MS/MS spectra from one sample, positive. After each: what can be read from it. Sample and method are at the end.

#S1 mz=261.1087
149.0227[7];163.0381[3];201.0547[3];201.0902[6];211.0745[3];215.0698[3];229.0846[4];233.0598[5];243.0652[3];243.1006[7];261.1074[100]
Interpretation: Ion formula C13H18NaO4+; adduct and structure open. This ion alone may not settle the call. It comes off at 399 s.

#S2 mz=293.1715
111.0048[2] [C3H4NaO3+ loss of C12H22O];123.0798[1];133.0276[1];151.1105[1];165.0553[1];171.1205[1];205.1557[25] [C12H22NaO+ loss of C3H4O3];207.0647[1];231.1713[12] [C14H24NaO+ loss of CH2O3];235.1306[1];237.0904[1];247.0749[1];247.1665[6] [C14H24NaO2+ loss of CH2O2];249.0337[1];251.0691[1];257.1518[1];263.0464[1];265.0470[2];265.0847[2];269.0368[1];273.0325[2];275.0704[2];275.1610[23] [C15H24NaO3+ loss of H2O];275.2018[1];277.0280[1];281.0387[1];283.0548[1];287.0480[2];291.0434[1];293.1714[100] [precursor]
Interpretation: C15H26NaO4+; most likely C15H26O4 as [M+Na]+. No structure assigned. It comes off at 404 s.

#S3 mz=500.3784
57.0338[3];59.0465[7];59.0495[55] [C3H7O+];99.0797[5] [C6H11O+];101.0953[4] [C6H13O+];115.0745[9] [C6H11O2+];117.0905[100] [C6H13O2+];135.1008[5] [C6H15O3+];175.1324[25] [C9H19O3+];199.1319[3];233.1746[8] [C12H25O4+]
Interpretation: Likely PPG (8), CC(O)COC(C)COC(C)COC(C)COC(C)COC(C)COC(C)COC(C)CO (C24H50O9, [M+NH4]+). Class: Organooxygen compounds. It comes off at 430 s.
Ranked candidates for C24H50O9 [M+NH4]+: 0.85 PPG (8), CC(O)COC(C)COC(C)COC(C)COC(C)COC(C)COC(C)COC(C)CO; 0.15 none of these

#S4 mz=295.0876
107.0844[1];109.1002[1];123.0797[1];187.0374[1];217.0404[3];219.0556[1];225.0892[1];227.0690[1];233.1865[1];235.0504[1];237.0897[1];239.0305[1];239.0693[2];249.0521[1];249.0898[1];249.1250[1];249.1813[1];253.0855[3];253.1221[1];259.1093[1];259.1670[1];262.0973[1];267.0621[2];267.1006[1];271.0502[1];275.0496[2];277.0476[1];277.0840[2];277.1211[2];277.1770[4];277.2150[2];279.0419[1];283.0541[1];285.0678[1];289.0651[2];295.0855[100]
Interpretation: Neutral losses: C6H6 to 217.0404. It comes off at 436 s.

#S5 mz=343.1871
55.0547[8] [C4H7+];57.0675[5];57.0702[29] [C4H9+];59.0493[4] [C3H7O+];83.0850[35] [C6H11+];85.0643[5] [C5H9O+];89.0589[7] [C4H9O2+];98.9837[51] [H4O4P+];101.0956[44] [C6H13O+];105.8927[3];124.9994[24] [C2H6O4P+];142.1220[4];143.0099[100] [C2H8O5P+];165.1267[3];169.0250[6] [C4H10O5P+ loss of C10H22O2];187.0358[14] [C4H12O6P+ loss of C10H20O];199.0719[30] [C6H16O5P+ loss of C8H16O2];211.0745[4];240.2318[12];243.0984[70] [C8H20O6P+ loss of C6H12O];253.0852[3];255.0634[7];255.1710[4] [C11H28O4P+ loss of C3H4O3];257.0800[10];259.0731[7];283.0571[4];283.0948[3];287.0699[15];299.0686[3];311.0511[3];311.1270[2];311.1948[9];315.0633[24];315.0966[4];325.1076[3];325.2113[24]
Interpretation: Tentatively bis(2-butoxyethyl) 2-hydroxyethyl phosphate, CCCCOCCOP(=O)(OCCO)OCCOCCCC or a related isomer (C14H31O7P, [M+H]+). Class: Organic phosphoric acids and derivatives. It comes off at 437 s.
Ranked candidates for C14H31O7P [M+H]+: 0.39 bis(2-butoxyethyl) 2-hydroxyethyl phosphate, CCCCOCCOP(=O)(OCCO)OCCOCCCC; 0.04 CCCCOCCOCCOP(=O)(O)OCCOCCCC (in silico); 0.57 none of these

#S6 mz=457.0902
239.0692[7] [C15H11O3+];243.0644[4] [C14H11O4+];267.0643[8] [C16H11O4+ loss of C10H6O4];285.0735[2];301.0487[2];341.0433[4];345.0382[3];349.0842[3];353.0789[3];355.0590[30];363.0479[3];367.0952[100] [C24H15O4+ loss of C2H2O4];377.0792[6] [C25H13O4+ loss of CH4O4];393.0725[6];395.0900[63] [C25H15O5+ loss of CH2O3];397.0672[4];411.0844[6] [C25H15O6+ loss of CH2O2];413.1003[4] [C25H17O6+ loss of CO2];421.0689[29];439.0794[51] [C26H15O7+ loss of H2O];457.0869[14] [precursor]
Interpretation: C26H17O8+; most likely C26H16O8 as [M+H]+. No structure assigned. It comes off at 447 s.

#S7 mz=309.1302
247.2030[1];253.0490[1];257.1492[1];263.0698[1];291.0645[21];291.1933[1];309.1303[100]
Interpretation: Best ion formula, uncertain: C14H22NaO6+. This ion alone may not settle the call. It comes off at 457 s.

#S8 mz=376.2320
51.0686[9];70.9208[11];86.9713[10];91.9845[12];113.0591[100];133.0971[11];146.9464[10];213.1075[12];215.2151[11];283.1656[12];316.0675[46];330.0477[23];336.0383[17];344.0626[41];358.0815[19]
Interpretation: By mass alone: 133.0971 C5H13N2O2+, 113.0591 C6H9O2+. It comes off at 457 s.

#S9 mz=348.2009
113.0592[100] [C6H9O2+]
Interpretation: Best ion formula, uncertain: C16H30NO7+. Class: Carboxylic acids and derivatives. It comes off at 458 s.

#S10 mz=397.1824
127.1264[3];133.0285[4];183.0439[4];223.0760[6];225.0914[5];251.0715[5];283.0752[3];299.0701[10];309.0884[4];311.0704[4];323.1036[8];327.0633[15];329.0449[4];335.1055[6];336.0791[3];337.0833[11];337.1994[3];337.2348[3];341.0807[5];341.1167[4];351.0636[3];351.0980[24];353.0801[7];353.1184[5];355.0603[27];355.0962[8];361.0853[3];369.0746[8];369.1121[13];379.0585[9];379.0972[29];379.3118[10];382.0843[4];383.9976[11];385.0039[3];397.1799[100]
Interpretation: Best ion formula, uncertain: C18H30NaO8+. This scan alone may not settle the call. It comes off at 459 s.

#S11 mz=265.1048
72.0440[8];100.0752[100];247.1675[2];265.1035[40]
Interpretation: By mass alone: 100.0752 C5H10NO+, 72.0440 C3H6NO+. It comes off at 462 s.

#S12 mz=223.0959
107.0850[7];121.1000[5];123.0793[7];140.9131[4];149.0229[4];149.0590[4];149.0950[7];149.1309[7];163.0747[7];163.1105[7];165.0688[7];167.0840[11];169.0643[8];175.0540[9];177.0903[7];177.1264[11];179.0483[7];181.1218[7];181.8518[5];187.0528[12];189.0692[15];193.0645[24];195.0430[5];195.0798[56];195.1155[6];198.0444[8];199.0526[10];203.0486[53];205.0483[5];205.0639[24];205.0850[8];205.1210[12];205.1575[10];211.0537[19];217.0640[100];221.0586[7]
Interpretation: Ion formula C12H15O4+; adduct and structure open. This scan alone may not settle the call. It comes off at 466 s.

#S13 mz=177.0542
121.1011[2];131.0857[2];135.0799[2];135.1161[2];149.0229[100] [C8H5O3+ loss of C2H4];149.0592[5] [C9H9O2+ loss of CO];149.0954[4];153.0694[3];159.0799[7];159.1161[5];167.0336[2];177.0534[48] [precursor]
Interpretation: [M+H-H2O]+ of C10H10O4; best candidate, uncertain: Monoethyl phthalate, CCOC(=O)c1ccccc1C(=O)O. It comes off at 467 s.
Ranked candidates for C10H10O4 [M+H-H2O]+: 0.65 Monoethyl phthalate, CCOC(=O)c1ccccc1C(=O)O; 0.35 none of these

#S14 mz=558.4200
59.0466[11];59.0496[54] [C3H7O+];73.0280[2];97.0646[3];99.0801[5] [C6H11O+];101.0953[5] [C6H13O+];115.0751[12] [C6H11O2+];117.0905[100] [C6H13O2+];135.1014[2];167.8006[2];175.1323[32] [C9H19O3+];199.0257[2];219.9493[2];224.1409[2];233.1732[9] [C12H25O4+];237.0861[2];246.0072[2];264.7832[2];329.3876[2];427.9612[2];470.9759[2];537.1528[2]
Interpretation: [M+NH4]+ of C27H56O10; best candidate, uncertain: PPG (9), CC(O)COC(C)COC(C)COC(C)COC(C)COC(C)COC(C)COC(C)COC(C)CO. Class: Organooxygen compounds. It comes off at 471 s.
Ranked candidates for C27H56O10 [M+NH4]+: 0.70 PPG (9), CC(O)COC(C)COC(C)COC(C)COC(C)COC(C)COC(C)COC(C)COC(C)CO; 0.30 none of these

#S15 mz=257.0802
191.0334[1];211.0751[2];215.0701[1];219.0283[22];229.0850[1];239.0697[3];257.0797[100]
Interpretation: Best ion formula, uncertain: C15H13O4+. It comes off at 478 s.

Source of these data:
Source given for the study: environmental samples
Acquired on: LTQ Orbitrap Elite
Preparation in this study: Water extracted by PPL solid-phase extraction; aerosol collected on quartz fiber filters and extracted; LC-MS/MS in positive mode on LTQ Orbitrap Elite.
Setting: coastal air
Method: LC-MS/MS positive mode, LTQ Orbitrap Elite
Material: aerosol
Latitude and longitude as deposited: 32.87 N, 117.25 W
Study: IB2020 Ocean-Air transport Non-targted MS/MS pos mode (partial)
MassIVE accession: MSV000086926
